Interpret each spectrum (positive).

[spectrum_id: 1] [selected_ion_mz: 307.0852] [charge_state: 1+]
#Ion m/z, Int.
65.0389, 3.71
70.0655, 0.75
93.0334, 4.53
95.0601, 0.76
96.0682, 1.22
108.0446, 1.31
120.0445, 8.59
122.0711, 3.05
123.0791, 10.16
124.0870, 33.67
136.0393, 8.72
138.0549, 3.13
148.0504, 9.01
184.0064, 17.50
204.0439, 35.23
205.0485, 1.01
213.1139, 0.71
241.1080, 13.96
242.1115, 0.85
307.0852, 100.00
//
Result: Likely Cc1cc(C)nc(NS(=O)(=O)c2ccc(NC=O)cc2)n1 (C13H14N4O3S, [M+H]+). Class: Benzene and substituted derivatives. tR 142 s.
Peak assignments: m/z 307.0852 precursor; m/z 241.1080 C13H13N4O+ (H2O2S lost); m/z 204.0439 C6H10N3O3S+; m/z 184.0064 C7H6NO3S+ (piece *S(=O)(=O)c1ccc(NC=O)cc1); m/z 148.0504 C7H6N3O+; m/z 138.0549 C7H8NO2+; m/z 136.0393 C7H6NO2+; m/z 124.0870 C6H10N3+ (piece *Nc1nc(C)cc(C)n1); m/z 123.0791 C6H9N3+•; m/z 122.0711 C6H8N3+ (piece *Nc1nc(C)cc(C)n1); m/z 120.0445 C7H6NO+ (piece *c1ccc(NC=O)cc1); m/z 93.0334 C6H5O+; m/z 65.0389 C5H5+
Candidates for C13H14N4O3S [M+H]+, with the chance of each: 0.73 Cc1cc(C)nc(NS(=O)(=O)c2ccc(NC=O)cc2)n1; 0.27 other

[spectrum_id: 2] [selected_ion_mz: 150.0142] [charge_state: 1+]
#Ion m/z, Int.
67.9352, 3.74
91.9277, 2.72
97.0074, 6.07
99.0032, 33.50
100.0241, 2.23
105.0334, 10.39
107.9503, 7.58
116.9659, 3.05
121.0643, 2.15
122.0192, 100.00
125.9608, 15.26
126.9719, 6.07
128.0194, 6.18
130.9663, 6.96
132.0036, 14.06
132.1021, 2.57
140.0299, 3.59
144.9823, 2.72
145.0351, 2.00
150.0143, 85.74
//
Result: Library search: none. No formula scored well. Precursor loses H2O to 132.0036, CO to 122.0192. tR 143 s.

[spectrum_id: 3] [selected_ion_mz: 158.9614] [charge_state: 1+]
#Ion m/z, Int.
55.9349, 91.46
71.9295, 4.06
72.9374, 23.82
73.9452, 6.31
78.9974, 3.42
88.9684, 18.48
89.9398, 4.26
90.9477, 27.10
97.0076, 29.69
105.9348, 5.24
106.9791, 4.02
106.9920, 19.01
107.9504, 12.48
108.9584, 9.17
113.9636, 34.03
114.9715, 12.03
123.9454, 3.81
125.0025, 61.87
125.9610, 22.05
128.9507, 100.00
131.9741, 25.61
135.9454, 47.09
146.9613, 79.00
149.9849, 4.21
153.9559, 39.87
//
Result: Reads as inorganic or metal-containing ion. tR 143 s.

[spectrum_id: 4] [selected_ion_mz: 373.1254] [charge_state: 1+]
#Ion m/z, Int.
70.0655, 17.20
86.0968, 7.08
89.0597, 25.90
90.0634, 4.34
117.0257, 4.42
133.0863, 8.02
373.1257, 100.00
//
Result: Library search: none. No formula scored well. Small ions: 133.0863 C6H13O3+, 89.0597 C4H9O2+, 86.0968 C5H12N+, 70.0655 C4H8N+. Possible markers: 133.0863 (polyethylene glycol unit), 89.0597 (polyethylene glycol unit), 86.0968 (leucine or isoleucine immonium). tR 144 s.

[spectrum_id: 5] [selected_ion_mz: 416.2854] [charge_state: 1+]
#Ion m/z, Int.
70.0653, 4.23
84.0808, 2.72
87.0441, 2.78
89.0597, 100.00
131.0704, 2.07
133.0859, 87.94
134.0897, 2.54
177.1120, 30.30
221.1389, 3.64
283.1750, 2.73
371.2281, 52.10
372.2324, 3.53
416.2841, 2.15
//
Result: Ion C18H42NO9+, likely [M+NH4]+ of C18H38O9; structure open. Class: Organooxygen compounds. tR 146 s.
Peak assignments: m/z 416.2841 precursor; m/z 371.2281 C16H35O9+ (C2H7N lost); m/z 177.1120 C8H17O4+; m/z 133.0859 C6H13O3+; m/z 89.0597 C4H9O2+
Candidates for C18H38O9 [M+NH4]+, with the chance of each: 0.41 3,6,9,12,15,18,21,24-octaoxahexacosan-1-ol, CCOCCOCCOCCOCCOCCOCCOCCOCCO; 0.59 other

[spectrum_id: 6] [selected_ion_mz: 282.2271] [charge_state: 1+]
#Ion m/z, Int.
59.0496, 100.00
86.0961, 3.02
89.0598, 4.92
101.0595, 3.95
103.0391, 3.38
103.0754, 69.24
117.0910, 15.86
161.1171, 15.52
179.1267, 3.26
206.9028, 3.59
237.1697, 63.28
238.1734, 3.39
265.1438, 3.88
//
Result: Tentative composition C13H32NO5+. Class: Organooxygen compounds. tR 146 s.
Peak assignments: m/z 237.1697 C11H25O5+ (C2H7N lost); m/z 117.0910 C6H13O2+; m/z 103.0754 C5H11O2+; m/z 89.0598 C4H9O2+; m/z 59.0496 C3H7O+

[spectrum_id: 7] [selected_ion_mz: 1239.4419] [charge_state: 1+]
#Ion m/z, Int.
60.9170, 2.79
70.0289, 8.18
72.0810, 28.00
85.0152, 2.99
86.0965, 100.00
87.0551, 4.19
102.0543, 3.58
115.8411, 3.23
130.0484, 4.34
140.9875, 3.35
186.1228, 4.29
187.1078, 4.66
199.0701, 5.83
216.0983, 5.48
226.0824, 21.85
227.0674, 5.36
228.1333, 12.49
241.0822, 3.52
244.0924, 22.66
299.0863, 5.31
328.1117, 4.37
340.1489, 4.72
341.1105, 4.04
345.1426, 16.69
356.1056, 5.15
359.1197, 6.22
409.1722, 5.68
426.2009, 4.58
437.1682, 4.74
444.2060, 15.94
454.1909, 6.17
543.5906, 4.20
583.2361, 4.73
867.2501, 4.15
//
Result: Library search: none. No formula scored well. Small ions: 86.0965 C5H12N+, 72.0810 C4H10N+, 70.0289 C3H4NO+. Possible markers: 86.0965 (leucine or isoleucine immonium). tR 147 s.

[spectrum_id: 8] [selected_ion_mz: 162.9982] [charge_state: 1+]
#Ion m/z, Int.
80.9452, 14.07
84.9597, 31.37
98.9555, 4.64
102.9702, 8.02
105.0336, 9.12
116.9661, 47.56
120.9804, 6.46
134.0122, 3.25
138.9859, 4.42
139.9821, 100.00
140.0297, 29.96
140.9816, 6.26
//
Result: Reads as inorganic or metal-containing ion. This scan alone may not settle the call. tR 149 s.

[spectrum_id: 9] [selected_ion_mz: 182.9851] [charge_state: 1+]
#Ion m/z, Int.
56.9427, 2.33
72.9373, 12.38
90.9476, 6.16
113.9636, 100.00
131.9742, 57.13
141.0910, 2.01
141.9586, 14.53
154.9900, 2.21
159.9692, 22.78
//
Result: Reads as inorganic or metal-containing ion. tR 149 s.

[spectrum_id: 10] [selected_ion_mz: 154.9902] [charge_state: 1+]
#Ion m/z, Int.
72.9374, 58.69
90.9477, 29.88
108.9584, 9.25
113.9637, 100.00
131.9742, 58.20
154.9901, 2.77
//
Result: Reads as inorganic or metal-containing ion. tR 151 s.

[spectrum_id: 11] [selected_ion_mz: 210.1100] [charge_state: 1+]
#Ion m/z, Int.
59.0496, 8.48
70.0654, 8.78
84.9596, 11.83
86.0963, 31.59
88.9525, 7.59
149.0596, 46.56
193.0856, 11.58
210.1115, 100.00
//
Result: Tentative composition C9H17NNaO3+. This ion alone may not settle the call. tR 152 s.

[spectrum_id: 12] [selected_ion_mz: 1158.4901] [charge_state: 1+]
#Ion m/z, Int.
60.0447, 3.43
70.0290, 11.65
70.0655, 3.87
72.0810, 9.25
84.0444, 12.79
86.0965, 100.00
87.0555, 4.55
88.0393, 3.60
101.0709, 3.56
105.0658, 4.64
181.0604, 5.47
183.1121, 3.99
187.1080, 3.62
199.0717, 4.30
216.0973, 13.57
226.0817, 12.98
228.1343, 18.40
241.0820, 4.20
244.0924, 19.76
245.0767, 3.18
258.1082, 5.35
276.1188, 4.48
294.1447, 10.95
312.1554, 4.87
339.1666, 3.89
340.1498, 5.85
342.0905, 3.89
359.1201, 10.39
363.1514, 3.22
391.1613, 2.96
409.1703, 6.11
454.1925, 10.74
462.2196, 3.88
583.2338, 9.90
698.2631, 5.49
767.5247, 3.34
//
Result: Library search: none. No formula scored well. Small ions: 86.0965 C5H12N+, 84.0444 C4H6NO+, 72.0810 C4H10N+, 70.0290 C3H4NO+. Possible markers: 86.0965 (leucine or isoleucine immonium). tR 154 s.

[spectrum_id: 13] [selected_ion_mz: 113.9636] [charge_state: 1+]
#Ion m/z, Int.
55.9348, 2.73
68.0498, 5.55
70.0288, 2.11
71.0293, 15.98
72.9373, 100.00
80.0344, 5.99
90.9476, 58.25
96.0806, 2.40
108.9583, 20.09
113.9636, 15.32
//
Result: Probably not a sample metabolite as such: iron adduct ion, FeC2H4NO+. tR 155 s.

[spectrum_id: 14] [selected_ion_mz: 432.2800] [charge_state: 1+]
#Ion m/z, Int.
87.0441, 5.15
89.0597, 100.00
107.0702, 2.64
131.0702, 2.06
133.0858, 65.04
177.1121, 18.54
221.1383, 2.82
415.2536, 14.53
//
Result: Likely Nonaethylene glycol, OCCOCCOCCOCCOCCOCCOCCOCCOCCO (C18H38O10, [M+NH4]+). Class: Organooxygen compounds. tR 156 s.
Peak assignments: m/z 415.2536 C18H39O10+ (NH3 lost); m/z 177.1121 C8H17O4+ (piece *CCOCCOCCOCCO); m/z 133.0858 C6H13O3+ (piece *CCOCCOCCO); m/z 89.0597 C4H9O2+ (piece *CCOCCO); m/z 87.0441 C4H7O2+
Candidates for C18H38O10 [M+NH4]+, with the chance of each: 0.88 Nonaethylene glycol, OCCOCCOCCOCCOCCOCCOCCOCCOCCO; 0.12 other

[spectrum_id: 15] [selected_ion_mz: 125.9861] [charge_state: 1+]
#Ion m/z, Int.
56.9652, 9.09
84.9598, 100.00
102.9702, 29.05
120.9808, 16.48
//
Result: Probably not a sample metabolite as such: calcium adduct ion, CaC3H4NO2+. tR 157 s.

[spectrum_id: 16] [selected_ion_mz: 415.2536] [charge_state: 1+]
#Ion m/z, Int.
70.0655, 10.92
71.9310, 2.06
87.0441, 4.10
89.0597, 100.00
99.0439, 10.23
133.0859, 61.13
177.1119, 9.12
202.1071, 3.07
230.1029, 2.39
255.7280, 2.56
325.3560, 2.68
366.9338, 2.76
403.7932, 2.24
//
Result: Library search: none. No formula scored well. Small ions: 133.0859 C6H13O3+, 89.0597 C4H9O2+, 70.0655 C4H8N+. Possible markers: 133.0859 (polyethylene glycol unit), 89.0597 (polyethylene glycol unit). tR 157 s.

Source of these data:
Organism: Homo sapiens
Mass spectrometer: Q Exactive
Study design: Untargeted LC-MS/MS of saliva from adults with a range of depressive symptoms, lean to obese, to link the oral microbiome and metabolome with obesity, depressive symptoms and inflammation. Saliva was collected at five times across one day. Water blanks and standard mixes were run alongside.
Sample: time: waking; extract: 80% methanol; material: saliva
Dataset: SEED - Saliva Dataset
Tags: saliva, human, SEED
